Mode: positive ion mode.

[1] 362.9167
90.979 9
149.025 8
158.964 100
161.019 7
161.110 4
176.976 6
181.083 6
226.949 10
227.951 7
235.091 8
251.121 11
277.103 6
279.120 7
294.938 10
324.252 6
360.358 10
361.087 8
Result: Likely inorganic or metal-containing ion. It comes off at 2696 s.

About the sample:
Sample origin: Pseudomonas aeruginosa
Instrument: maXis
Study design: Pseudomonas aeruginosa PAO1 and a phzF2 transposon mutant were profiled by LC-MS/MS to see how the insertion changes specialized metabolite production. Mutant cultures were also supplemented with individual compounds (e.g. phenazines, quorum sensing signals) to test rescue, and the design relates to interkingdom interactions.
Preparation in this study: Bacterial cultures extracted and analysed by LC-MS/MS on a Bruker maXis qTOF.
Run details: genotype: wild type; strain: PAO1
Project: Paeruginosa PAO1 - PhzF2 metabolomics
